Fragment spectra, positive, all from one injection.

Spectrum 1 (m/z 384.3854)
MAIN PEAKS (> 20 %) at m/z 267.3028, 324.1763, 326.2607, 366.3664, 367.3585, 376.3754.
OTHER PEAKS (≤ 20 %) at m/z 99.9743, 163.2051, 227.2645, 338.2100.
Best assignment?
Tentative composition C24H50NO2+. Some main peaks are unassigned, so the spectrum may be mixed. Elutes at 12.9 min.

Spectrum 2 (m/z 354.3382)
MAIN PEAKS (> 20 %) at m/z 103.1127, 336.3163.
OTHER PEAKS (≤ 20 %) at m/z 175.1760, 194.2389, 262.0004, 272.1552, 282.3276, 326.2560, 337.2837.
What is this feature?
Tentative composition C22H44NO2+. Some main peaks are unassigned, so the spectrum may be mixed. Elutes at 12.9 min.

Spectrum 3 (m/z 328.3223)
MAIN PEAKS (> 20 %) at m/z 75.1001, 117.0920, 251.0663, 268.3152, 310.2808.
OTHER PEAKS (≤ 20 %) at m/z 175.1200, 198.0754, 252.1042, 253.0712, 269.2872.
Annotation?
Composition C20H42NO2+; not identified further. Some main peaks are unassigned, so the spectrum may be mixed. Elutes at 12.9 min.

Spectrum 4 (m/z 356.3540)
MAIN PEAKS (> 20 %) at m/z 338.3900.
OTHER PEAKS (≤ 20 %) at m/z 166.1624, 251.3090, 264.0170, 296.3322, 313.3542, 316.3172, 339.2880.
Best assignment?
Composition C22H46NO2+; not identified further. Some main peaks are unassigned, so the spectrum may be mixed. Elutes at 12.9 min.

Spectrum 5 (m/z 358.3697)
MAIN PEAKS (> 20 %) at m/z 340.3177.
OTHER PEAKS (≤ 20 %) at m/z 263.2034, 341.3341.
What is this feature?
Composition C22H48NO2+; not identified further. Some main peaks are unassigned, so the spectrum may be mixed. Elutes at 13.0 min.

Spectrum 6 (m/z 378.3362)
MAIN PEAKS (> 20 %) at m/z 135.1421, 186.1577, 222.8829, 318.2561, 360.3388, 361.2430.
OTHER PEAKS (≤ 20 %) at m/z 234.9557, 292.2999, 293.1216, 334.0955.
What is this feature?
Tentative composition C22H45NNaO2+. This ion alone may not settle the call. Some main peaks are unassigned, so the spectrum may be mixed. Elutes at 13.0 min.

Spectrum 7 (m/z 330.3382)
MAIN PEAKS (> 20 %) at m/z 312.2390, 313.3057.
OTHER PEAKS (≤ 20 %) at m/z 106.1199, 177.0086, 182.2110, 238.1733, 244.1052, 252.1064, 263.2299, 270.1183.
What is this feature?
Tentative composition C20H44NO2+. Some main peaks are unassigned, so the spectrum may be mixed. Elutes at 13.0 min.

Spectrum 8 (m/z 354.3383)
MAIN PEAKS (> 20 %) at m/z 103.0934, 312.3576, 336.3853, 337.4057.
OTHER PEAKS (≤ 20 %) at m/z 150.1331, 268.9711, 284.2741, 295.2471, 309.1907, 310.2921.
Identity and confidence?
Tentative composition C22H44NO2+. Some main peaks are unassigned, so the spectrum may be mixed. Elutes at 13.1 min.

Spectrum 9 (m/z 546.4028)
MAIN PEAKS (> 20 %) at m/z 121.0655 [C8H9O+], 133.0867, 165.0920 [C10H13O2+], 177.1132, 209.1176 [C12H17O3+], 247.2071 [C17H27O+], 291.2332 [C19H31O2+], 403.2355 [C20H35O8+].
OTHER PEAKS (≤ 20 %) at m/z 128.9551, 529.3740.
Annotation?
[M+NH4]+ of C29H52O8; a weak lead is CCCCCCCCCc1ccc(OCCOCCOCCOCCOCCOCCOCCO)cc1 or something close to it. Elutes at 13.1 min.
Candidates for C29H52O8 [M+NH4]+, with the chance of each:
  CCCCCCCCCc1ccc(OCCOCCOCCOCCOCCOCCOCCO)cc1, p=21%
  CCCCCCC(C)(C)c1ccc(OCCOCCOCCOCCOCCOCCOCCO)cc1, p=17%
  none of these, p=62%

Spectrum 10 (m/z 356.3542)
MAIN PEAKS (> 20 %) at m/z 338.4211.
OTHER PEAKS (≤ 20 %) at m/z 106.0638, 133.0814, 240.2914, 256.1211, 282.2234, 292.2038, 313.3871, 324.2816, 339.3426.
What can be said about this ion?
Tentative composition C22H46NO2+. Some main peaks are unassigned, so the spectrum may be mixed. Elutes at 13.1 min.

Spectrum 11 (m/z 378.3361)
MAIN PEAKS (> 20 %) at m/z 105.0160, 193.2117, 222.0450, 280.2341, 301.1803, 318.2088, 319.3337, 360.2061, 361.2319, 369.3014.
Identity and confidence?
Tentative composition C22H45NNaO2+. This ion alone may not settle the call. Some main peaks are unassigned, so the spectrum may be mixed. Elutes at 13.2 min.

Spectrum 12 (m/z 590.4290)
MAIN PEAKS (> 20 %) at m/z 121.0655 [C8H9O+], 133.0867, 165.0915 [C10H13O2+], 177.1130, 247.2067 [C17H27O+], 291.2337 [C19H31O2+].
OTHER PEAKS (≤ 20 %) at m/z 147.0811 [C10H11O+], 209.1186 [C12H17O3+], 273.2231 [C19H29O+], 324.0341.
What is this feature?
[M+NH4]+ of C31H56O9; a weak lead is CCCCCCCCCc1ccc(OCCOCCOCCOCCOCCOCCOCCOCCO)cc1 or something close to it. Elutes at 13.2 min.
Candidates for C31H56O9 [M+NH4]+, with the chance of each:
  CCCCCCCCCc1ccc(OCCOCCOCCOCCOCCOCCOCCOCCO)cc1, p=33%
  CCC(C)CCC(CC)c1ccc(OCCOCCOCCOCCOCCOCCOCCOCCO)cc1, p=4%
  CCCCCCC(C)(C)c1ccc(OCCOCCOCCOCCOCCOCCOCCOCCO)cc1, p=4%
  CCCCC(CCCC)c1ccc(OCCOCCOCCOCCOCCOCCOCCOCCO)cc1, p=3%
  none of these, p=56%

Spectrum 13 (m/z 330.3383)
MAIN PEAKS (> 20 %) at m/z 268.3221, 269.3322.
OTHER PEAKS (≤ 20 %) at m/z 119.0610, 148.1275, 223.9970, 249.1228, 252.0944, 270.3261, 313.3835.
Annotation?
Composition C20H44NO2+; not identified further. A better scan would help confirm this. Elutes at 13.2 min.

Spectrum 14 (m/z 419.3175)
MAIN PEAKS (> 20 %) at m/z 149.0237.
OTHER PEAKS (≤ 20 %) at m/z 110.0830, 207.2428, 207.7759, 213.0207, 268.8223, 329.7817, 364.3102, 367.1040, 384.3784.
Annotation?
Tentative composition C26H43O4+. Elutes at 13.2 min.

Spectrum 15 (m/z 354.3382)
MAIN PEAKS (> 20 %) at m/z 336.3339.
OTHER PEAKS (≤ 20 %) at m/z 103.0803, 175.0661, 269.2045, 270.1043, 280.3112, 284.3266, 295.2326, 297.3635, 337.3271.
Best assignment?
Tentative composition C22H44NO2+. Some main peaks are unassigned, so the spectrum may be mixed. Elutes at 13.2 min.

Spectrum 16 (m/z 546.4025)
MAIN PEAKS (> 20 %) at m/z 121.0655 [C8H9O+], 133.0866, 165.0919 [C10H13O2+], 177.1135, 247.2073 [C17H27O+], 291.2336 [C19H31O2+], 403.2354 [C20H35O8+], 529.3787.
OTHER PEAKS (≤ 20 %) at m/z 209.1176 [C12H17O3+], 359.2063.
What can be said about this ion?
[M+NH4]+ of C29H52O8; a weak lead is CCCCCCCCCc1ccc(OCCOCCOCCOCCOCCOCCOCCO)cc1 or something close to it. Elutes at 13.3 min.
Candidates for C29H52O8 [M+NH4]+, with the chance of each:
  CCCCCCCCCc1ccc(OCCOCCOCCOCCOCCOCCOCCO)cc1, p=21%
  CCCCCCC(C)(C)c1ccc(OCCOCCOCCOCCOCCOCCOCCO)cc1, p=17%
  none of these, p=62%

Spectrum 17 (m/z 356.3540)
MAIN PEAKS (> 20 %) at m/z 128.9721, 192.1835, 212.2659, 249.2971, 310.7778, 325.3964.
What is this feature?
Composition C22H46NO2+; not identified further. Some main peaks are unassigned, so the spectrum may be mixed. Elutes at 13.3 min.

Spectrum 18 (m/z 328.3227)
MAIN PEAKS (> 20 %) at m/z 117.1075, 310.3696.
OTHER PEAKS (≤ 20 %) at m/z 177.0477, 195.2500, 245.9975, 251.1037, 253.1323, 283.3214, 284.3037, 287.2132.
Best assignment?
Composition C20H42NO2+; not identified further. Some main peaks are unassigned, so the spectrum may be mixed. Elutes at 13.3 min.

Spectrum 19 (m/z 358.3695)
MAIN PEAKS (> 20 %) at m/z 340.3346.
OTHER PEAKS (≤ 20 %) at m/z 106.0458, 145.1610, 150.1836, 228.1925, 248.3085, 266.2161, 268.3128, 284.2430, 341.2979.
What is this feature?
[M+NH4]+ of C22H44O2; a weak lead is Butyl stearate, CCCCCCCCCCCCCCCCCC(=O)OCCCC or something close to it. Elutes at 13.3 min.
Candidates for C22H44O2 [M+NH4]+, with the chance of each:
  Butyl stearate, CCCCCCCCCCCCCCCCCC(=O)OCCCC, p=19%
  behenic-acid, CCCCCCCCCCCCCCCCCCCCCC(=O)O, p=7%
  Decyl laurate, CCCCCCCCCCCC(=O)OCCCCCCCCCC, p=4%
  dodecyl decanoate, CCCCCCCCCCCCOC(=O)CCCCCCCCC, p=3%
  hexadecyl hexanoate, CCCCCCCCCCCCCCCCOC(=O)CCCCC, p=3%
  none of these, p=64%

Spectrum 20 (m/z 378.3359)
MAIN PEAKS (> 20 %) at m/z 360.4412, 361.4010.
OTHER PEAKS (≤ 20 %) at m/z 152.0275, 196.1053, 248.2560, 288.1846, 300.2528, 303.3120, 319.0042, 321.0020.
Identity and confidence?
Tentative composition C22H45NNaO2+. This ion alone may not settle the call. Some main peaks are unassigned, so the spectrum may be mixed. Elutes at 13.3 min.

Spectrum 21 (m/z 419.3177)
MAIN PEAKS (> 20 %) at m/z 149.0242 [C8H5O3+].
OTHER PEAKS (≤ 20 %) at m/z 126.8340, 135.1256, 171.1975, 241.9798, 250.9879, 260.1478, 262.2596, 298.1140, 338.8699.
Which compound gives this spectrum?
Ion C26H43O4+, likely [M+H]+ of C26H42O4; structure open. Likely class: Benzene and substituted derivatives. Elutes at 13.4 min.
Candidates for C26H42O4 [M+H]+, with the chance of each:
  Diisononyl phthalate, CC(C)CCCCCCOC(=O)c1ccccc1C(=O)OCCCCCCC(C)C, p=13%
  Octyl decyl phthalate, CCCCCCCCCCOC(=O)c1ccccc1C(=O)OCCCCCCCC, p=6%
  Dinonyl phthalate, CCCCCCCCCOC(=O)c1ccccc1C(=O)OCCCCCCCCC, p=4%
  Di(2-nonyl) phthalate, CCCCCCCC(C)OC(=O)c1ccccc1C(=O)OC(C)CCCCCCC, p=3%
  none of these, p=74%

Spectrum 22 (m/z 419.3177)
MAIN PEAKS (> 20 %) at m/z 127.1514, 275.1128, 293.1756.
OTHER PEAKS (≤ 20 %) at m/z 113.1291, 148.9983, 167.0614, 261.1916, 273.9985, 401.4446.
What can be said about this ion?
Composition C26H43O4+; not identified further. A better scan would help confirm this. Some main peaks are unassigned, so the spectrum may be mixed. Elutes at 13.4 min.

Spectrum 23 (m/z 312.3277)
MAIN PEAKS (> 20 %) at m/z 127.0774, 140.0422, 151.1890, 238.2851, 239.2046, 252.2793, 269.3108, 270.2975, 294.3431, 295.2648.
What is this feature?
Tentative composition C20H42NO+. A better scan would help confirm this. Some main peaks are unassigned, so the spectrum may be mixed. Elutes at 13.4 min.

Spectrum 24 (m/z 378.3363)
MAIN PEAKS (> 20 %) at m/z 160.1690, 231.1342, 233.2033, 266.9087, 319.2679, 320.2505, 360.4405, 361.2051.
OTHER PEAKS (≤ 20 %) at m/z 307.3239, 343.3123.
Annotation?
Composition C22H45NNaO2+; not identified further. This ion alone may not settle the call. Some main peaks are unassigned, so the spectrum may be mixed. Elutes at 13.5 min.

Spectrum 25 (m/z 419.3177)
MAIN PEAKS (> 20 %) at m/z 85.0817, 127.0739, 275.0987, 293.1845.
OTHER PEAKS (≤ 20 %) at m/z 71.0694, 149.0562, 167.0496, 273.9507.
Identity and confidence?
Tentative composition C26H43O4+. A better scan would help confirm this. Some main peaks are unassigned, so the spectrum may be mixed. Elutes at 13.5 min.

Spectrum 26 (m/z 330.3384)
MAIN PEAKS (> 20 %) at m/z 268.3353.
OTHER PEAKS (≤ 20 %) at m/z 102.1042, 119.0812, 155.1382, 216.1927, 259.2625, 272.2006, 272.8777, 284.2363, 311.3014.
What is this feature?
Tentative composition C20H44NO2+. Elutes at 13.5 min.

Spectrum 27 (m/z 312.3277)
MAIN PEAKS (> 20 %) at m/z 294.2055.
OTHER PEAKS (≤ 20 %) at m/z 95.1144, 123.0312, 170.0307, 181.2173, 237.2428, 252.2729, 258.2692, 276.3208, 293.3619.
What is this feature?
Tentative composition C20H42NO+. A better scan would help confirm this. Some main peaks are unassigned, so the spectrum may be mixed. Elutes at 13.6 min.

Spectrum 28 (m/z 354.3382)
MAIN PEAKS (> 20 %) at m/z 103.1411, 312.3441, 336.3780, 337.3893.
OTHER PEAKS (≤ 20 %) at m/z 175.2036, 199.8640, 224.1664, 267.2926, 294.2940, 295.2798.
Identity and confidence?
Tentative composition C22H44NO2+. Some main peaks are unassigned, so the spectrum may be mixed. Elutes at 13.6 min.

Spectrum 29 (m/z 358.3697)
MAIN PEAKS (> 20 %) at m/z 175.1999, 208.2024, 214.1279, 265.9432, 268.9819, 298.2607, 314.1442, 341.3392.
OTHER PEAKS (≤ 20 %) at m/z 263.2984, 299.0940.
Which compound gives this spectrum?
Tentative composition C22H48NO2+. Some main peaks are unassigned, so the spectrum may be mixed. Elutes at 13.7 min.

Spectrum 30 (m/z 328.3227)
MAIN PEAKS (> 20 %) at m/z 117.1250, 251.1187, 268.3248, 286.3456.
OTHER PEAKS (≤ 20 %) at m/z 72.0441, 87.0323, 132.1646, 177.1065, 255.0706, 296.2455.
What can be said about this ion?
Composition C20H42NO2+; not identified further. Some main peaks are unassigned, so the spectrum may be mixed. Elutes at 13.7 min.

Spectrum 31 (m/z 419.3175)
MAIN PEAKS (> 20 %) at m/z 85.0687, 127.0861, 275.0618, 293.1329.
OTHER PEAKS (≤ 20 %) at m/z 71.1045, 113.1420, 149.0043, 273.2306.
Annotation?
Composition C26H43O4+; not identified further. A better scan would help confirm this. Some main peaks are unassigned, so the spectrum may be mixed. Elutes at 13.7 min.

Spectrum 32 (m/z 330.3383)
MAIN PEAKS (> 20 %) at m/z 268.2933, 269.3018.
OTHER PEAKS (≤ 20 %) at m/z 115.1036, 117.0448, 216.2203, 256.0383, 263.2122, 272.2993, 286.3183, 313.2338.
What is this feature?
Tentative composition C20H44NO2+. Some main peaks are unassigned, so the spectrum may be mixed. Elutes at 13.7 min.

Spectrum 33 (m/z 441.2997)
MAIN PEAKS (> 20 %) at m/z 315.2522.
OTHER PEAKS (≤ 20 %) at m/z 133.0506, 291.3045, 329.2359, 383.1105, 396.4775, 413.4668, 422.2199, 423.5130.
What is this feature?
Composition C26H42NaO4+; not identified further. This ion alone may not settle the call. Elutes at 13.8 min.

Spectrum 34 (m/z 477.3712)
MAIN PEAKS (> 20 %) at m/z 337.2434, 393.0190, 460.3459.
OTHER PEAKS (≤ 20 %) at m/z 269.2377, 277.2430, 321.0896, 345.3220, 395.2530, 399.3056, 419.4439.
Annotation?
Tentative composition C28H49N2O4+. Some main peaks are unassigned, so the spectrum may be mixed. Elutes at 13.9 min.

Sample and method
Sample origin: Homo sapiens
MS platform: LTQ Orbitrap Velos
Preparation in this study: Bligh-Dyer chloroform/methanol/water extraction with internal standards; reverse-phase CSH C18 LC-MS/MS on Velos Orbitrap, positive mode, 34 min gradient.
Time: 48 h
Strain: HEK293T
Treatment: viral protein N plasmid
Material: cells
Study: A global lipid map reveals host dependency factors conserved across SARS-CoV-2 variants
